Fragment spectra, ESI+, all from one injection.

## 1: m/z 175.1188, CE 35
60.0565 | 65 / 70.0659 | 100 (C4H8N+) / 72.0813 | 5 (C4H10N+) / 112.0872 | 8 (C5H10N3+ (CH5NO2 lost)) / 116.0708 | 62 (C5H10NO2+ (CH5N3 lost)) / 130.0975 | 24 (C5H12N3O+ (CH3NO lost)) / 158.0923 | 21 (C6H12N3O2+ (NH3 lost)) / 175.1189 | 89 (C6H15N4O2+ precursor)
Best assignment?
[M+H]+ of C6H14N4O2; best candidate, uncertain: Arginine, NC(N)=NCCCC(N)C(=O)O. Likely class: Carboxylic acids and derivatives. Confidence 0.70. RT = 15.6 min.
Ranked candidates for C6H14N4O2 [M+H]+: Arginine, NC(N)=NCCCC(N)C(=O)O 70%; not listed 30%

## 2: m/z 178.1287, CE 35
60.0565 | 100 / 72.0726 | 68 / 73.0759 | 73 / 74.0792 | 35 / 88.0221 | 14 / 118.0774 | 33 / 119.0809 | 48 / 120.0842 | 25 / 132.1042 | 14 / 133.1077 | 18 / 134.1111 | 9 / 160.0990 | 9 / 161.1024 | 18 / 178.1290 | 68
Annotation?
Neutral losses: NH3 to 161.1024, CH3NO to 133.1077. By mass alone: 73.0759 C3H9N2+. RT = 15.7 min

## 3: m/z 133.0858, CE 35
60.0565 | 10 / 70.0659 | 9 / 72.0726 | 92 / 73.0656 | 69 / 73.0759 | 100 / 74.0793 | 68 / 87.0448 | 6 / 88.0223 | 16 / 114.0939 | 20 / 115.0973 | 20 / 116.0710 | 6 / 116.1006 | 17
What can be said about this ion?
Likely formula C6H12O3 ([M+H]+, ion C6H13O3+). Much of the strong signal is not assigned to this ion. RT = 15.7 min

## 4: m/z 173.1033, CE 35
70.0659 | 100 (C4H8N+) / 112.0872 | 9 (C5H10N3+ (CH3NO2 lost)) / 114.0552 | 11 (C5H8NO2+ (CH5N3 lost))
Annotation?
Likely formula C6H12N4O2 ([M+H]+, ion C6H13N4O2+). Confidence 0.83. RT = 15.7 min

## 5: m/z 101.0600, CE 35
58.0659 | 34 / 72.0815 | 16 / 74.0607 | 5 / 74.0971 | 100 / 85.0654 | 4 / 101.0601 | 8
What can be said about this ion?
Not annotated. RT = 15.7 min

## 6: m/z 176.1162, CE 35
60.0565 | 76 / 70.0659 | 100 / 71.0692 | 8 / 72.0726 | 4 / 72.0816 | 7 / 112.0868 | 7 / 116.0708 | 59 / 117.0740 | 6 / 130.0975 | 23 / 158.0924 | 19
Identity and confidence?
By mass alone: 130.0975 C5H12N3O+, 116.0708 C5H10NO2+, 112.0868 C5H10N3+. The spectrum may be mixed. RT = 15.7 min

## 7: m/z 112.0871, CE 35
70.0659 | 100 (C4H8N+ (CH2N2 lost))
Identity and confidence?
Ion formula C5H10N3+; adduct and structure open. Confidence 1.00. RT = 15.8 min.
Ranked candidates for C5H9N3 [M+H]+: 2,5-dihydropyrrole-1-carboximidamide, N=C(N)N1CC=CC1 37%; pyrrolidin-2-ylcyanamide, N#CNC1CCCN1 24%; not listed 39%

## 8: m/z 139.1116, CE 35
55.0188 | 3 (C3H3O+ (C6H12 lost)) / 55.0551 | 3 (C4H7+ (C5H8O lost)) / 56.9657 | 4 / 69.0343 | 53 (C4H5O+ (C5H10 lost)) / 69.0706 | 15 (C5H9+ (C4H6O lost)) / 81.0706 | 5 (C6H9+ (C3H6O lost)) / 83.0497 | 24 (C5H7O+ (C4H8 lost)) / 93.0704 | 11 (C7H9+ (C2H6O lost)) / 95.0859 | 7 (C7H11+ (C2H4O lost)) / 97.0652 | 7 (C6H9O+ (C3H6 lost)) / 98.0715 | 3 / 121.0398 | 3 / 121.1014 | 15 (C9H13+ (H2O lost)) / 139.1118 | 100 (C9H15O+ precursor)
What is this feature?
[M+H]+ of C9H14O; best candidate, uncertain: Isophorone, CC1=CC(=O)CC(C)(C)C1. Likely class: Organooxygen compounds. Confidence 0.50. RT = 15.9 min.
Ranked candidates for C9H14O [M+H]+: Isophorone, CC1=CC(=O)CC(C)(C)C1 50%; 4-ethyl-3,4-dimethylcyclopent-2-en-1-one, CCC1(C)CC(=O)C=C1C 8%; 2-ethylidene-4,4-dimethylcyclopentan-1-one, CC=C1CC(C)(C)CC1=O 5%; 5-ethyl-3-methylcyclohex-2-en-1-one, CCC1CC(=O)C=C(C)C1 4%; 3,6-dimethylcyclohept-2-en-1-one, CC1=CC(=O)CC(C)CC1 4%; not listed 29%

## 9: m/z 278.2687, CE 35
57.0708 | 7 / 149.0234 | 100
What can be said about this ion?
Ion formula C15H36NO3+; adduct and structure open. Another ion of the same compound would help confirm this. RT = 16.0 min

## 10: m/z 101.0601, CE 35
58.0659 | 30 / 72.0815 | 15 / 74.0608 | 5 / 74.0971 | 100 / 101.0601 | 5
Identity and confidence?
No confident match or formula. RT = 16.2 min

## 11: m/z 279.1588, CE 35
57.0708 | 6 (C4H9+) / 149.0233 | 100 (C8H5O3+)
What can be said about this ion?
[M+H]+ of C16H22O4; a weak lead is Dibutyl phthalate, CCCCOC(=O)c1ccccc1C(=O)OCCCC or something close to it. Likely class: Benzene and substituted derivatives. Confidence 0.55. RT = 16.2 min.
Ranked candidates for C16H22O4 [M+H]+: Dibutyl phthalate, CCCCOC(=O)c1ccccc1C(=O)OCCCC 55%; Diisobutyl phthalate, CC(C)COC(=O)c1ccccc1C(=O)OCC(C)C 11%; not listed 34%

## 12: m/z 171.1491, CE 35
55.0551 | 8 (C4H7+) / 69.0706 | 10 (C5H9+) / 72.0451 | 64 (C3H6NO+ (C6H13N lost)) / 83.0861 | 18 (C6H11+ (C3H8N2O lost)) / 89.0715 | 86 (C3H9N2O+ (C6H10 lost)) / 125.1074 | 36 (C7H13N2+ (C2H6O lost)) / 125.1325 | 4 / 126.0913 | 4 (C7H12NO+ (C2H7N lost)) / 153.1275 | 4 / 154.0863 | 5 / 171.1491 | 100 (C9H19N2O+ precursor)
Annotation?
Likely formula C9H18N2O ([M+H]+, ion C9H19N2O+). Confidence 0.87. RT = 16.2 min.
Ranked candidates for C9H18N2O [M+H]+: 3-Cyclohexyl-1,1-dimethylurea, CN(C)C(=O)NC1CCCCC1 27%; not listed 73%

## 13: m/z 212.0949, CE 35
58.0660 | 1 (C3H8N+) / 59.0500 | 1 (C3H7O+) / 72.0815 | 5 (C4H10N+) / 88.0764 | 1 (C4H10NO+) / 90.0918 | 11 (C4H12NO+) / 123.0111 | 8 (C3H7O3S+ (C4H11NO lost)) / 168.0688 | 4 (C5H14NO3S+ (C2H4O lost)) / 212.0950 | 100 (C7H18NO4S+ precursor)
What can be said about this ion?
Ion formula C7H18NO4S+; adduct and structure open. Confidence 1.00. RT = 16.3 min.
Ranked candidates for C7H17NO4S [M+H]+: C[N+](C)(CCO)CCCS(=O)(=O)[O-] 30%; not listed 70%

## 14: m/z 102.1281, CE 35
58.0660 | 4 (C3H8N+ (C3H8 lost)) / 72.0816 | 2 (C4H10N+ (C2H6 lost)) / 74.0971 | 11 (C4H12N+ (C2H4 lost)) / 102.1281 | 100 (C6H16N+ precursor)
Best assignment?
[M+H]+ of C6H15N, probably Triethylamine, CCN(CC)CC. Likely class: Organonitrogen compounds. Confidence 0.77. RT = 16.3 min.
Ranked candidates for C6H15N [M+H]+: Triethylamine, CCN(CC)CC 77%; not listed 23%

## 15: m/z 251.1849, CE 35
57.0344 | 7 (C3H5O+) / 59.0500 | 100 (C3H7O+) / 101.0600 | 4 (C5H9O2+) / 104.1073 | 4 / 117.0912 | 9 (C6H13O2+)
Best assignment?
[M+H]+ of C12H26O5; a weak lead is Tetrapropylene glycol, CC(O)COC(C)COC(C)COC(C)CO or something close to it. Confidence 0.51. RT = 16.4 min.
Ranked candidates for C12H26O5 [M+H]+: Tetrapropylene glycol, CC(O)COC(C)COC(C)COC(C)CO 32%; CC(O)COCC(C)OC(C)COCC(C)O 7%; 1-[2-[2-(2-hydroxypropoxy)propoxy]propoxy]propan-2-ol, CC(O)COCC(C)OCC(C)OCC(C)O 6%; 3-[3-[3-(3-hydroxypropoxy)propoxy]propoxy]propan-1-ol, OCCCOCCCOCCCOCCCO 4%; not listed 51%

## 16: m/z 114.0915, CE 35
68.0503 | 1 (C4H6N+ (C2H6O lost)) / 69.0707 | 4 (C5H9+ (CH3NO lost)) / 79.0550 | 4 (C6H7+ (H2O + NH3 lost)) / 96.0814 | 3 (C6H10N+ (H2O lost)) / 97.0653 | 2 (C6H9O+ (NH3 lost)) / 114.0916 | 100 (C6H12NO+ precursor)
Best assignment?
[M+H]+ of C6H11NO, probably Caprolactam, OC1=NCCCCC1. Confidence 0.72. RT = 16.5 min.
Ranked candidates for C6H11NO [M+H]+: Caprolactam, OC1=NCCCCC1 72%; not listed 28%

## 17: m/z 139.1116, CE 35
55.0188 | 2 (C3H3O+ (C6H12 lost)) / 55.0551 | 3 (C4H7+ (C5H8O lost)) / 56.9657 | 5 / 69.0342 | 57 (C4H5O+ (C5H10 lost)) / 69.0706 | 13 (C5H9+ (C4H6O lost)) / 79.0550 | 4 (C6H7+ (C3H8O lost)) / 81.0703 | 5 (C6H9+ (C3H6O lost)) / 83.0497 | 25 (C5H7O+ (C4H8 lost)) / 93.0704 | 10 (C7H9+ (C2H6O lost)) / 95.0859 | 5 (C7H11+ (C2H4O lost)) / 97.0653 | 7 (C6H9O+ (C3H6 lost)) / 121.1014 | 15 (C9H13+ (H2O lost)) / 139.1117 | 100 (C9H15O+ precursor)
Best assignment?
[M+H]+ of C9H14O; best candidate, uncertain: Isophorone, CC1=CC(=O)CC(C)(C)C1. Likely class: Organooxygen compounds. Confidence 0.51. RT = 16.6 min.
Ranked candidates for C9H14O [M+H]+: Isophorone, CC1=CC(=O)CC(C)(C)C1 51%; 4-ethyl-3,4-dimethylcyclopent-2-en-1-one, CCC1(C)CC(=O)C=C1C 8%; 2-ethylidene-4,4-dimethylcyclopentan-1-one, CC=C1CC(C)(C)CC1=O 5%; 5-ethyl-3-methylcyclohex-2-en-1-one, CCC1CC(=O)C=C(C)C1 4%; 3,6-dimethylcyclohept-2-en-1-one, CC1=CC(=O)CC(C)CC1 4%; not listed 28%

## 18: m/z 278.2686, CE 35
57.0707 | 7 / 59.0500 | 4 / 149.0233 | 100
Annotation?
Ion formula C15H36NO3+; adduct and structure open. Another ion of the same compound would help confirm this. RT = 16.7 min

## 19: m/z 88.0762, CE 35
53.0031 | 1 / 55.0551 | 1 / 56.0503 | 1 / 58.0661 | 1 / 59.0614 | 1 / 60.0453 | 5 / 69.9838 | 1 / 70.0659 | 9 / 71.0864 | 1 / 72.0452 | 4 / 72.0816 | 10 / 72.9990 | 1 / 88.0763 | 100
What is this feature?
Neutral losses: H2O to 70.0659, C2H4 to 60.0453, CH2O to 58.0661. RT = 16.9 min

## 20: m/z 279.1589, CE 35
57.0708 | 5 (C4H9+) / 149.0234 | 100 (C8H5O3+) / 150.0266 | 4
What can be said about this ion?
[M+H]+ of C16H22O4; a weak lead is Dibutyl phthalate, CCCCOC(=O)c1ccccc1C(=O)OCCCC or something close to it. Likely class: Benzene and substituted derivatives. Confidence 0.55. RT = 17.0 min.
Ranked candidates for C16H22O4 [M+H]+: Dibutyl phthalate, CCCCOC(=O)c1ccccc1C(=O)OCCCC 55%; Diisobutyl phthalate, CC(C)COC(=O)c1ccccc1C(=O)OCC(C)C 11%; not listed 34%

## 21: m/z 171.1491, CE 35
55.0550 | 8 (C4H7+) / 69.0707 | 10 (C5H9+) / 72.0451 | 65 (C3H6NO+ (C6H13N lost)) / 83.0861 | 23 (C6H11+ (C3H8N2O lost)) / 89.0714 | 90 (C3H9N2O+ (C6H10 lost)) / 125.1075 | 40 (C7H13N2+ (C2H6O lost)) / 126.0913 | 4 (C7H12NO+ (C2H7N lost)) / 154.0863 | 7 / 171.1491 | 100 (C9H19N2O+ precursor)
Best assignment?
Likely formula C9H18N2O ([M+H]+, ion C9H19N2O+). Confidence 0.87. RT = 17.0 min.
Ranked candidates for C9H18N2O [M+H]+: 3-Cyclohexyl-1,1-dimethylurea, CN(C)C(=O)NC1CCCCC1 27%; not listed 73%

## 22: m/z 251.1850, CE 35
57.0344 | 6 (C3H5O+) / 59.0500 | 100 (C3H7O+) / 101.0601 | 4 (C5H9O2+) / 117.0912 | 9 (C6H13O2+)
Identity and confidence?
[M+H]+ of C12H26O5; a weak lead is Tetrapropylene glycol, CC(O)COC(C)COC(C)COC(C)CO or something close to it. Likely class: Organooxygen compounds. Confidence 0.51. RT = 17.3 min.
Ranked candidates for C12H26O5 [M+H]+: Tetrapropylene glycol, CC(O)COC(C)COC(C)COC(C)CO 32%; CC(O)COCC(C)OC(C)COCC(C)O 7%; 1-[2-[2-(2-hydroxypropoxy)propoxy]propoxy]propan-2-ol, CC(O)COCC(C)OCC(C)OCC(C)O 6%; 3-[3-[3-(3-hydroxypropoxy)propoxy]propoxy]propan-1-ol, OCCCOCCCOCCCOCCCO 4%; not listed 51%

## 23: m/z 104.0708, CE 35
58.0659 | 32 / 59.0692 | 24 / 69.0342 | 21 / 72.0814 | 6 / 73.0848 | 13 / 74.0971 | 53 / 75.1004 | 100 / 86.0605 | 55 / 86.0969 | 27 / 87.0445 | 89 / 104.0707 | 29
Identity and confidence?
Likely formula C4H9NO2 ([M+H]+, ion C4H10NO2+). RT = 17.3 min

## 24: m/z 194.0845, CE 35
57.0344 | 4 (C3H5O+) / 59.0500 | 69 (C3H7O+) / 60.0534 | 4 / 71.0736 | 9 / 72.0815 | 94 (C4H10N+) / 73.0293 | 7 (C3H5O2+) / 89.0602 | 4 (C4H9O2+) / 123.0111 | 33 (C3H7O3S+ (C4H9N lost)) / 141.0217 | 4 / 147.0809 | 6 / 149.0594 | 5 / 163.0390 | 4 / 194.0845 | 100 (C7H16NO3S+ precursor)
Annotation?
Tentative composition C7H16NO3S+. Confidence 0.88. RT = 17.3 min.
Ranked candidates for C7H16NO3S [M]+: C=C[N+](C)(C)CCCS(=O)(=O)O (in silico) 8%; CC=[N+](CC)CCCS(=O)(=O)O (in silico) 3%; not listed 89%

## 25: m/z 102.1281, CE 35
58.0660 | 4 (C3H8N+ (C3H8 lost)) / 72.0816 | 2 (C4H10N+ (C2H6 lost)) / 74.0972 | 12 (C4H12N+ (C2H4 lost)) / 102.1282 | 100 (C6H16N+ precursor)
What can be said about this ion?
[M+H]+ of C6H15N, probably Triethylamine, CCN(CC)CC. Likely class: Organonitrogen compounds. Confidence 0.77. RT = 17.4 min.
Ranked candidates for C6H15N [M+H]+: Triethylamine, CCN(CC)CC 77%; not listed 23%

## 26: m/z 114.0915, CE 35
55.0552 | 1 (C4H7+ (C2H5NO lost)) / 68.0502 | 1 (C4H6N+ (C2H6O lost)) / 69.0706 | 4 (C5H9+ (CH3NO lost)) / 79.0548 | 5 (C6H7+ (H2O + NH3 lost)) / 96.0812 | 4 (C6H10N+ (H2O lost)) / 97.0652 | 1 (C6H9O+ (NH3 lost)) / 114.0916 | 100 (C6H12NO+ precursor)
Which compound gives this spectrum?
[M+H]+ of C6H11NO; probably Caprolactam, OC1=NCCCCC1 or a near isomer. Confidence 0.75. RT = 17.6 min.
Ranked candidates for C6H11NO [M+H]+: Caprolactam, OC1=NCCCCC1 18%; Cyclohexanone oxime, ON=C1CCCCC1 7%; not listed 75%

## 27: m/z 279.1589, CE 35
57.0708 | 6 (C4H9+) / 149.0234 | 100 (C8H5O3+) / 150.0266 | 4
What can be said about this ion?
[M+H]+ of C16H22O4; a weak lead is Dibutyl phthalate, CCCCOC(=O)c1ccccc1C(=O)OCCCC or something close to it. Likely class: Benzene and substituted derivatives. Confidence 0.55. RT = 17.7 min.
Ranked candidates for C16H22O4 [M+H]+: Dibutyl phthalate, CCCCOC(=O)c1ccccc1C(=O)OCCCC 55%; Diisobutyl phthalate, CC(C)COC(=O)c1ccccc1C(=O)OCC(C)C 11%; not listed 34%

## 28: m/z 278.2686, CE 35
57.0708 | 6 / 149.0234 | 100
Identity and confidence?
Ion formula C15H36NO3+; adduct and structure open. Another ion of the same compound would help confirm this. RT = 17.7 min

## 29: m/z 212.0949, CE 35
58.0661 | 2 (C3H8N+) / 59.0500 | 1 (C3H7O+) / 72.0815 | 6 (C4H10N+) / 88.0762 | 1 (C4H10NO+) / 90.0919 | 12 (C4H12NO+) / 123.0111 | 10 (C3H7O3S+ (C4H11NO lost)) / 168.0687 | 4 (C5H14NO3S+ (C2H4O lost)) / 212.0950 | 100 (C7H18NO4S+ precursor)
Identity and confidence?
Ion formula C7H18NO4S+; adduct and structure open. Likely class: Organic sulfonic acids and derivatives. Confidence 1.00. RT = 17.7 min.
Ranked candidates for C7H17NO4S [M+H]+: C[N+](C)(CCO)CCCS(=O)(=O)[O-] 30%; not listed 70%

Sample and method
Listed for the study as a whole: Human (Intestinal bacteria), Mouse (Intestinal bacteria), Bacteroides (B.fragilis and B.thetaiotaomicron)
Mass spectrometer: Thermo Q-Exactive HF
Sample: method: HILIC-HRMS; material: microbial cells; treatment: 13C-labelled inulin tracer; time: 24 h; sample source: Human feces
Project: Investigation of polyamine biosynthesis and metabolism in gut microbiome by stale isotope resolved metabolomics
